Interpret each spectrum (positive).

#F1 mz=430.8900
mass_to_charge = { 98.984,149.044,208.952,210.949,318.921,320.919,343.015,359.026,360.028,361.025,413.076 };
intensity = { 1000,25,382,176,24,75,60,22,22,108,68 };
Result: Likely inorganic or metal-containing ion. Estimated probability 0.80. Retention time: 33 s.

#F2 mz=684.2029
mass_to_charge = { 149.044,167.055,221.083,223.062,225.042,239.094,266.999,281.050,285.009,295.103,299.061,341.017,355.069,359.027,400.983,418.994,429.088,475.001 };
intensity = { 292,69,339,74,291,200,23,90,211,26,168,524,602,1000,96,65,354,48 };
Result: Likely siloxane background ion. Estimated probability 0.95. Retention time: 77 s.

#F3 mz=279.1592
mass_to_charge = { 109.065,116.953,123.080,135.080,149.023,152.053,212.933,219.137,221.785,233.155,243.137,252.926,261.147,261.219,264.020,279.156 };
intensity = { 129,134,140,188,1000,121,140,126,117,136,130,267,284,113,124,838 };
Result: C16H23O4+; most likely C16H22O4 as [M+H]+. No structure assigned. Estimated probability 0.84. Retention time: 86 s.
Peak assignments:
- 109.065: C7H9O+ (C9H14O3 lost)
- 123.080: C8H11O+ (C8H12O3 lost)
- 135.080: C9H11O+ (C7H12O3 lost)
- 149.023: C8H5O3+ (C8H18O lost)
- 219.137: C14H19O2+ (C2H4O2 lost)
- 233.155: C15H21O2+ (CH2O2 lost)
- 243.137: C16H19O2+ (2 H2O lost)
- 261.147: C16H21O3+ (H2O lost)
- 279.156: C16H23O4+ precursor

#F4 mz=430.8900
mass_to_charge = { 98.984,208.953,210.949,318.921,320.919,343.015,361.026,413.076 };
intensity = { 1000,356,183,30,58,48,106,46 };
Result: Likely inorganic or metal-containing ion. Estimated probability 0.80. Retention time: 98 s.

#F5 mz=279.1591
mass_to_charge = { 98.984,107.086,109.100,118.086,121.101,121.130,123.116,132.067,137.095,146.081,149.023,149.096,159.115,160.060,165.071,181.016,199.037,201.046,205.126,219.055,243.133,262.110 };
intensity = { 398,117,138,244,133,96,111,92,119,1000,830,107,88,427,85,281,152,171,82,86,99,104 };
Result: Ion formula probably C16H23O4+. This scan alone may not settle the call. Retention time: 152 s.

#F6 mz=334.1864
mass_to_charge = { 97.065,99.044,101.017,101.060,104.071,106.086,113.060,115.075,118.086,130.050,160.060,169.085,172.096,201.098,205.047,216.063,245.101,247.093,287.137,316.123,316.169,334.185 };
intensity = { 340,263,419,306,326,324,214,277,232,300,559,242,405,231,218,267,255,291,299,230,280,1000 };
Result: Ion formula probably C15H28NO7+. The call may need more than this one scan. Estimated probability 0.75. Retention time: 157 s.
Peak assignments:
- 97.065: C6H9O+
- 99.044: C5H7O2+
- 101.060: C5H9O2+
- 113.060: C6H9O2+
- 115.075: C6H11O2+
- 160.060: C6H10NO4+ (C9H18O3 lost)
- 169.085: C9H13O3+ (C6H15NO4 lost)
- 172.096: C8H14NO3+ (C7H14O4 lost)
- 216.063: C9H12O6+•
- 245.101: C11H17O6+ (C4H11NO lost)
- 287.137: C13H21NO6+•
- 334.185: C15H28NO7+ precursor

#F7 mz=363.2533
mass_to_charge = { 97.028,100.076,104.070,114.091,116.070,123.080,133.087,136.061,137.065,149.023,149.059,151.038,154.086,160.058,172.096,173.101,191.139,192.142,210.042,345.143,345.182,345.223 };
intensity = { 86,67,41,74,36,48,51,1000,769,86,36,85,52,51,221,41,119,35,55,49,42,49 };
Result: Ion formula probably C22H35O4+. This scan alone may not settle the call. Retention time: 160 s.

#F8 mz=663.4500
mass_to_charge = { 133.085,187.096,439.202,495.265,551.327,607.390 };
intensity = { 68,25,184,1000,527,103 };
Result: Likely Tris(2,4-di-tert-butylphenyl)phosphate, CC(C)(C)c1ccc(OP(=O)(Oc2ccc(C(C)(C)C)cc2C(C)(C)C)Oc2ccc(C(C)(C)C)cc2C(C)(C)C)c(C(C)(C)C)c1 or a close isomer (C42H63O4P, [M+H]+). Class: Organic phosphoric acids and derivatives. Estimated probability 0.75. Retention time: 161 s.
Peak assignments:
- 439.202: C26H32O4P+
- 495.265: C30H40O4P+ (C12H24 lost)
- 551.327: C34H48O4P+ (C8H16 lost)
- 607.390: C38H56O4P+ (C4H8 lost)
Structure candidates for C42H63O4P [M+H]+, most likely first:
- Tris(2,4-di-tert-butylphenyl)phosphate, CC(C)(C)c1ccc(OP(=O)(Oc2ccc(C(C)(C)C)cc2C(C)(C)C)Oc2ccc(C(C)(C)C)cc2C(C)(C)C)c(C(C)(C)C)c1, p=40%
- tris(3,5-ditert-butylphenyl) phosphate, CC(C)(C)c1cc(OP(=O)(Oc2cc(C(C)(C)C)cc(C(C)(C)C)c2)Oc2cc(C(C)(C)C)cc(C(C)(C)C)c2)cc(C(C)(C)C)c1, p=4%
- none of these, p=56%

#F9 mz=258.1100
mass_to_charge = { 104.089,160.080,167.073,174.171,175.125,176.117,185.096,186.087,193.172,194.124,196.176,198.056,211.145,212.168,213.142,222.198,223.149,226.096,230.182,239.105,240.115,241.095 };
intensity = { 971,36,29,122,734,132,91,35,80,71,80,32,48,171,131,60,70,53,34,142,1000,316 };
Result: Ion formula probably C8H21NO6P+. This scan alone may not settle the call. Retention time: 163 s.

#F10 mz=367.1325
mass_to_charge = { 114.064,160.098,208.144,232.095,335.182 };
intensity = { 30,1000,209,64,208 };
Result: [M+H]+ of C17H22N2O5S; best candidate, uncertain: COC(=O)C(NC(=O)Cc1ccccc1)C1NC(C(=O)O)C(C)(C)S1. This scan alone may not settle the call. Estimated probability 0.67. Retention time: 165 s.
Peak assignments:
- 160.098: C7H14NO3+
- 232.095: C13H14NO3+ (C4H9NO2S lost)
Structure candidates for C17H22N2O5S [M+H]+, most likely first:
- COC(=O)C(NC(=O)Cc1ccccc1)C1NC(C(=O)O)C(C)(C)S1, p=67%
- none of these, p=33%

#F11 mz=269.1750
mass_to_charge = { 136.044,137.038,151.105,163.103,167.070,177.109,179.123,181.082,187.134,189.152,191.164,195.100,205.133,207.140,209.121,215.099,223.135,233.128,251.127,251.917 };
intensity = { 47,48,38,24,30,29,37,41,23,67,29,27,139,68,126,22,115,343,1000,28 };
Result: Ion formula C15H25O4+; adduct and structure open. This scan alone may not settle the call. Some main peaks are unassigned, so the spectrum may be mixed. Retention time: 166 s.

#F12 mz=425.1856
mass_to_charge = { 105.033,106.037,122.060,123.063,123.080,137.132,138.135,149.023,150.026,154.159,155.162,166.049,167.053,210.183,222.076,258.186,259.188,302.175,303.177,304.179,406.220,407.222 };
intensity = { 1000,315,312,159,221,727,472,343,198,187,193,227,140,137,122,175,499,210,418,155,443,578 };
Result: Low-mass fragments fit 154.159 C10H20N+, 137.132 C10H17+. No confident formula. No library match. Retention time: 167 s.

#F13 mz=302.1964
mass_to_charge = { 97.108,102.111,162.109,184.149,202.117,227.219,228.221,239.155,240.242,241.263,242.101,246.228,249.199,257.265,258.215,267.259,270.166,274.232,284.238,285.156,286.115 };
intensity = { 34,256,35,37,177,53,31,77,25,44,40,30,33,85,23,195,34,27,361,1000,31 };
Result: Ion formula C15H28NO5+; adduct and structure open. This scan alone may not settle the call. Retention time: 172 s.

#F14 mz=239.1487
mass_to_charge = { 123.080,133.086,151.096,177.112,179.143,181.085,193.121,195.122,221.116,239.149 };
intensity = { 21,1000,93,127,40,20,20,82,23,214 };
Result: Likely pentaethylene glycol, OCCOCCOCCOCCOCCO (C10H22O6, [M+H]+). Estimated probability 0.88. Retention time: 176 s.
Peak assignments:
- 133.086: C6H13O3+ (*CCOCCOCCO)
- 151.096: C6H15O4+ (*OCCOCCOCCO)
- 177.112: C8H17O4+ (*CCOCCOCCOCCO)
- 195.122: C8H19O5+ (C2H4O lost)
- 239.149: C10H23O6+ precursor
Structure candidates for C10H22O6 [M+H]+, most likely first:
- pentaethylene glycol, OCCOCCOCCOCCOCCO, p=88%
- none of these, p=12%

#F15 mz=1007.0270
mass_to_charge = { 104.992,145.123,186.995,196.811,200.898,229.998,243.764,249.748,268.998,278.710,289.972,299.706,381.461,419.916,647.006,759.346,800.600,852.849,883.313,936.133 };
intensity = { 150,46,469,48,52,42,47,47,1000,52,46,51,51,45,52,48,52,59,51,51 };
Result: Probably not a sample metabolite as such: salt cluster ion, C24H36O24Na13+. Estimated probability 0.54. Retention time: 193 s.

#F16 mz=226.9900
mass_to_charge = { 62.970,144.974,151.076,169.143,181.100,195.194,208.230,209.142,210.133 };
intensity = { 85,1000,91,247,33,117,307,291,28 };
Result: Likely inorganic or metal-containing ion. This scan alone may not settle the call. Estimated probability 0.77. Retention time: 196 s.

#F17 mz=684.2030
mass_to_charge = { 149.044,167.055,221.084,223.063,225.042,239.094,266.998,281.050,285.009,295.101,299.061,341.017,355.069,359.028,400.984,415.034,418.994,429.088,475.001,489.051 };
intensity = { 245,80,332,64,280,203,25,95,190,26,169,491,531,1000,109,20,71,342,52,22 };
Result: Likely siloxane background ion. Estimated probability 0.95. Retention time: 213 s.

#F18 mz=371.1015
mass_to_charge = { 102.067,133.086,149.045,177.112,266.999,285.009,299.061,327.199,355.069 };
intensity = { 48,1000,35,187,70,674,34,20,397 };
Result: Likely siloxane background ion. Estimated probability 0.95. Retention time: 219 s.

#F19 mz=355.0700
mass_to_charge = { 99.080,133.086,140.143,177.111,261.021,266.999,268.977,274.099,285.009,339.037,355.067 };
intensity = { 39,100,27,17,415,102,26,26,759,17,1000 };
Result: Likely siloxane background ion. Estimated probability 0.95. Retention time: 221 s.

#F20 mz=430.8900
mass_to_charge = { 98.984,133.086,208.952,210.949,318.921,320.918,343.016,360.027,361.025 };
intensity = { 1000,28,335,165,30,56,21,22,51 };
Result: Likely inorganic or metal-containing ion. Estimated probability 0.80. Retention time: 223 s.

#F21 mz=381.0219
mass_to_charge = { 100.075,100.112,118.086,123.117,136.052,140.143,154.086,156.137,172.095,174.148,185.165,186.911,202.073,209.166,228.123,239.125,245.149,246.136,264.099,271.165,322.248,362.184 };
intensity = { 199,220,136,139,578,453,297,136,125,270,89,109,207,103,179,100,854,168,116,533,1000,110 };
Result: Low-mass fragments fit 140.143 C9H18N+, 123.117 C9H15+, 118.086 C5H12NO2+, 100.112 C6H14N+. No confident formula. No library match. Retention time: 225 s.

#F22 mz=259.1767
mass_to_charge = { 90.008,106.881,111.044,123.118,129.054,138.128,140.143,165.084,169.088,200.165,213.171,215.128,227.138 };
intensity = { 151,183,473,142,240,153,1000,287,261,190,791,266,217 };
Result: Mass differences fit CH2O2 to 213.171. Ranked ion formulas (unconfirmed): C11H23N4O3+, score 0.82. Top candidate: [M+H]+ of C11H22N4O3. If C11H23N4O3+: assigned ions: 213.171 C10H21N4O+, 140.143 C9H18N+, 138.128 C9H16N+, 129.054 C6H9O3+, 123.118 C9H15+, 111.044 C6H7O2+, 90.008 C4N3+. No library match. Retention time: 237 s.

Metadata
Organism: Homo sapiens
Acquired on: LTQ Orbitrap Velos
Preparation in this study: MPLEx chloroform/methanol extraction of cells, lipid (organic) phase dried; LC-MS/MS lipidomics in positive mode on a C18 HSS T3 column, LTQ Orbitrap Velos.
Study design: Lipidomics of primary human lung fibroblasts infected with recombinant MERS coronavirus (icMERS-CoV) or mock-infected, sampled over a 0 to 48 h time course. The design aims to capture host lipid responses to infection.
Sample metadata: time: 12 h; treatment: icMERS-CoV infection; material: primary lung fibroblasts; method: lipidomics LC-MS/MS, HSST3 column, positive mode
Dataset: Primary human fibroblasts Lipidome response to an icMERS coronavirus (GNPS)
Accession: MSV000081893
